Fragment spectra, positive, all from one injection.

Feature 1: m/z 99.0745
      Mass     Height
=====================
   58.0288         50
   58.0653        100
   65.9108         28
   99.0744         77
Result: Tentative composition C4H8N3+. What was isolated is the M+1 isotope of that ion. It comes off at 997 s.

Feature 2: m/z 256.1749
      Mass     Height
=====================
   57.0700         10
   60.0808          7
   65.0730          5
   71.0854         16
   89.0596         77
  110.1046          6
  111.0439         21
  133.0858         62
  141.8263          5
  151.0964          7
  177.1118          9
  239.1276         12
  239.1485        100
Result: Precursor loses NH3 to 239.1485. [M+NH4]+ of C10H22O6; probably pentaethylene glycol, OCCOCCOCCOCCOCCO or a near isomer. Likely class: Organooxygen compounds. It comes off at 993 s.
Candidates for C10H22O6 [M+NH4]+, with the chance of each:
pentaethylene glycol, OCCOCCOCCOCCOCCO 0.44
not listed 0.56

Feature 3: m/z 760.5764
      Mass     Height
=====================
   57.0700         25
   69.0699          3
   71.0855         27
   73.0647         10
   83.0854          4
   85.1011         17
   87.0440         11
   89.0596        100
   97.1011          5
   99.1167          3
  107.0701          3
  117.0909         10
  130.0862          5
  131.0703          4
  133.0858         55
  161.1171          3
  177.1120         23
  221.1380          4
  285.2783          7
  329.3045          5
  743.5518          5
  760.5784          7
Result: [M+NH4]+ of C38H78O13; a weak lead is CCCCCCCCCCCCCCOCCOCCOCCOCCOCCOCCOCCOCCOCCOCCOCCOCCO or something close to it. Likely class: Organooxygen compounds. It comes off at 997 s.
Candidates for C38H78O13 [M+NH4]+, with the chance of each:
CCCCCCCCCCCCCCOCCOCCOCCOCCOCCOCCOCCOCCOCCOCCOCCOCCO 0.53
not listed 0.47

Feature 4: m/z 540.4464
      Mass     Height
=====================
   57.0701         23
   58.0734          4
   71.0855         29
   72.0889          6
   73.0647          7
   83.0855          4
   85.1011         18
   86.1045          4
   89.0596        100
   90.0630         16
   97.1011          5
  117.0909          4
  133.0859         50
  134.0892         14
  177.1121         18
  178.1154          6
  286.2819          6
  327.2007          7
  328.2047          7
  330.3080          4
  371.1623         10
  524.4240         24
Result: Main product ions: 71.0855 C5H11+, 57.0701 C4H9+. [M+NH4]+ of C28H58O8; a weak lead is CCCCCCCCCCCCCCOCCOCCOCCOCCOCCOCCOCCO or something close to it. Likely class: Organooxygen compounds. It comes off at 1009 s.
Candidates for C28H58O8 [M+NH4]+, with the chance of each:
CCCCCCCCCCCCCCOCCOCCOCCOCCOCCOCCOCCO 0.51
not listed 0.49

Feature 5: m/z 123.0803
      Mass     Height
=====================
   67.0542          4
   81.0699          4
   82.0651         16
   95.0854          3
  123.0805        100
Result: Precursor loses CO to 95.0854, C2H2O to 81.0699. C8H11O+; most likely C8H10O as [M+H]+. No structure assigned. It comes off at 993 s.

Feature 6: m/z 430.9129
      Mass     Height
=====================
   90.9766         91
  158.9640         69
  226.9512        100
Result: Likely inorganic or metal-containing ion. It comes off at 1011 s.

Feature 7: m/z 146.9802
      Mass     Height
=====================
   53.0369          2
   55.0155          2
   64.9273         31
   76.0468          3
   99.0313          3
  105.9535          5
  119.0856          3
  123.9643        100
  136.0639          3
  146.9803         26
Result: Probably not a sample metabolite as such: magnesium adduct ion, MgC2H4N2O2Cl+. It comes off at 995 s.

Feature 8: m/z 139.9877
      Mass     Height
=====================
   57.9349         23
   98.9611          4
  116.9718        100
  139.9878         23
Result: Likely inorganic or metal-containing ion. It comes off at 1013 s.

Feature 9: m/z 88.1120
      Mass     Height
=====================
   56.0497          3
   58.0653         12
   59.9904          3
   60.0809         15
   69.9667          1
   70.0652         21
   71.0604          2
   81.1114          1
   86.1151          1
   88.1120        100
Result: Precursor loses C2H4 to 60.0809. Fragment formulas: 60.0809 C3H10N+, 58.0653 C3H8N+. C5H14N+; most likely C5H13N as [M+H]+. No structure assigned. It comes off at 998 s.

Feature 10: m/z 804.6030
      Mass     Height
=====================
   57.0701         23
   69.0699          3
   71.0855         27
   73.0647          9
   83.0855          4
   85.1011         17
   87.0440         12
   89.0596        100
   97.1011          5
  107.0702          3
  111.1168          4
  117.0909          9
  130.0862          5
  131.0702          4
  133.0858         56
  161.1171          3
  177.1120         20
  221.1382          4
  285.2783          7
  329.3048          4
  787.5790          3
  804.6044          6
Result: [M+NH4]+ of C40H82O14; a weak lead is CCCCCCCCCCCCCCOCCOCCOCCOCCOCCOCCOCCOCCOCCOCCOCCOCCOCCO or something close to it. Likely class: Organooxygen compounds. It comes off at 995 s.
Candidates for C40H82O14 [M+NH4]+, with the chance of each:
CCCCCCCCCCCCCCOCCOCCOCCOCCOCCOCCOCCOCCOCCOCCOCCOCCOCCO 0.52
not listed 0.48

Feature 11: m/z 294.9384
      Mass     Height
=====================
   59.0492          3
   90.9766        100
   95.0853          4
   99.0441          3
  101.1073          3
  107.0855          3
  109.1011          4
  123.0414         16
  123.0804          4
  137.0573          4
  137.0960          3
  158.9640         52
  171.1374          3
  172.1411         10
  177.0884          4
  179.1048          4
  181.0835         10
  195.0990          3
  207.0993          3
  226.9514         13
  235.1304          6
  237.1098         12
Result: Probably not a sample metabolite as such: salt cluster ion, C4O4F6Na3+. It comes off at 1007 s.

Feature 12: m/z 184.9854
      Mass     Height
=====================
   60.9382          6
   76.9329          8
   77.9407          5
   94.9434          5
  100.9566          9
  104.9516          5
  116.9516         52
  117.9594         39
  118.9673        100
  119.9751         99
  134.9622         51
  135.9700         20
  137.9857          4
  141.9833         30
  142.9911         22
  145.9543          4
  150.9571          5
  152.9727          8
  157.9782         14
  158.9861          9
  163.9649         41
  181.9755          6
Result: Likely inorganic or metal-containing ion. It comes off at 1013 s.

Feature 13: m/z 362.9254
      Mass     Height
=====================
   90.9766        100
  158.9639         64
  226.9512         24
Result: Likely inorganic or metal-containing ion. It comes off at 1011 s.

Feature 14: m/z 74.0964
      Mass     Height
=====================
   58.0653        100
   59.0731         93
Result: Composition C4H12N+; not identified further. Likely class: Organonitrogen compounds. It comes off at 992 s.
Candidates, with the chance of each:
Tetramethylammonium, C[N+](C)(C)C as [M]+ 0.30
N,N-Dimethylethylamine, CCN(C)C as [M+H]+ 0.09
not listed 0.61

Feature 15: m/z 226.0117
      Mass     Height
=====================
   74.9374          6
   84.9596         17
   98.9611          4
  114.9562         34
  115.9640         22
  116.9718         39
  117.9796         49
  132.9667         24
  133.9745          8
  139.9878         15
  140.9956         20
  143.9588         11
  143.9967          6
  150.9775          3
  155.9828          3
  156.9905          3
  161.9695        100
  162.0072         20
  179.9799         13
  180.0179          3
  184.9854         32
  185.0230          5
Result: Likely inorganic or metal-containing ion. It comes off at 1013 s.

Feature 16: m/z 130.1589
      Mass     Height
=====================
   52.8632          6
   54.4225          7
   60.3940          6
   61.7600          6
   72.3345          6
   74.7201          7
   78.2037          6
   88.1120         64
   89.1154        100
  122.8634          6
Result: Precursor loses C3H6 to 88.1120. Composition C8H20N+; not identified further. Much of the strong signal is not assigned to this ion. It comes off at 1006 s.

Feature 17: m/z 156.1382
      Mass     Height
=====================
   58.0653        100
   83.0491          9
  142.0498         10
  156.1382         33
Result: Assigned ions: 83.0491 C5H7O+, 58.0653 C3H8N+. Likely Triacetonamine, CC1(C)CC(=O)CC(C)(C)N1 (C9H17NO, [M+H]+). Likely class: Piperidines. It comes off at 996 s.
Candidates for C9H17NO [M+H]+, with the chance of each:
Triacetonamine, CC1(C)CC(=O)CC(C)(C)N1 0.85
not listed 0.15

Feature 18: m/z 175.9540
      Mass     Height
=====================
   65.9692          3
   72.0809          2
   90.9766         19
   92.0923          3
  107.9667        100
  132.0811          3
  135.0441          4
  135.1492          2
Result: Likely inorganic or metal-containing ion. It comes off at 1012 s.

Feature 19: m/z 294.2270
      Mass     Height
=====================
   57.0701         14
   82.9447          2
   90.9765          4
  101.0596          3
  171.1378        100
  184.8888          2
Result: Composition C14H32NO5+; not identified further. Much of the strong signal is not assigned to this ion. It comes off at 995 s.

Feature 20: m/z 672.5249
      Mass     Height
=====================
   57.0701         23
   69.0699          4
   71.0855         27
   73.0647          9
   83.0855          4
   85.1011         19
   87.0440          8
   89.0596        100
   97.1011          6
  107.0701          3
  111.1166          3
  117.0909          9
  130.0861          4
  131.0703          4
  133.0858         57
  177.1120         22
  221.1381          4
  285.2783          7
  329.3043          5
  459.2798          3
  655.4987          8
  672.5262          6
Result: Assigned ions: 177.1120 C8H17O4+, 133.0858 C6H13O3+, 89.0596 C4H9O2+, 85.1011 C6H13+, 71.0855 C5H11+, 57.0701 C4H9+. [M+NH4]+ of C34H70O11; a weak lead is CCCCCCCCCCCCCCOCCOCCOCCOCCOCCOCCOCCOCCOCCOCCO or something close to it. Likely class: Organooxygen compounds. It comes off at 1001 s.
Candidates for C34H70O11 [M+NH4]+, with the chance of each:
CCCCCCCCCCCCCCOCCOCCOCCOCCOCCOCCOCCOCCOCCOCCO 0.59
not listed 0.41

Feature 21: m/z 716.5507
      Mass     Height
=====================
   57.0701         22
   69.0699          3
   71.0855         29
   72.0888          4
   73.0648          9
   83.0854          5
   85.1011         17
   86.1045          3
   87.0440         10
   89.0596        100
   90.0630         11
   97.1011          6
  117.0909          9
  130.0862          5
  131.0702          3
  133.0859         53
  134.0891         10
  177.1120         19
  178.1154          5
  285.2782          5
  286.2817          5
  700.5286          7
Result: [M+NH4]+ of C36H74O12; a weak lead is CCCCCCCCCCCCCCOCCOCCOCCOCCOCCOCCOCCOCCOCCOCCOCCO or something close to it. Likely class: Organooxygen compounds. It comes off at 1000 s.
Candidates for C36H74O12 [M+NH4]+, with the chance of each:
CCCCCCCCCCCCCCOCCOCCOCCOCCOCCOCCOCCOCCOCCOCCOCCO 0.55
not listed 0.45

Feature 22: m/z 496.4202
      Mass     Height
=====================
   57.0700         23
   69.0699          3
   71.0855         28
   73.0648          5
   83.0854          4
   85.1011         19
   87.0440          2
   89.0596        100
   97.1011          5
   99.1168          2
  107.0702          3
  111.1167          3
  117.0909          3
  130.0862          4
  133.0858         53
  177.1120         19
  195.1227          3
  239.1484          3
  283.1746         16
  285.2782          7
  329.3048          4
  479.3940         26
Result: Precursor loses NH3 to 479.3940. [M+NH4]+ of C26H54O7; a weak lead is 3,6,9,12,15,18-Hexaoxadotriacontan-1-ol, CCCCCCCCCCCCCCOCCOCCOCCOCCOCCOCCO or something close to it. Likely class: Organooxygen compounds. It comes off at 1010 s.
Candidates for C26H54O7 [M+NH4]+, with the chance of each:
3,6,9,12,15,18-Hexaoxadotriacontan-1-ol, CCCCCCCCCCCCCCOCCOCCOCCOCCOCCOCCO 0.58
not listed 0.42

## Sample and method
Organism or sample type: Komagataella phaffii
Acquired on: Q Exactive HF
Study design: Untargeted LC-MS/MS metabolomics of the yeast Komagataella phaffii measured in positive ion mode on a reverse phase column. The runs are three replicate injections with no treatment groups.
Preparation in this study: Acquity HSS T3 reverse phase column (2.1 x 150 mm, 1.8 um); A: water 0.1% formic acid, B: 95% acetonitrile; Q Exactive HF, DDA, positive mode.
Sample metadata: method: reverse phase, positive mode, DDA, Q Exactive HF
Data set: Komagataella phaffii metabolites RP ACN
Repository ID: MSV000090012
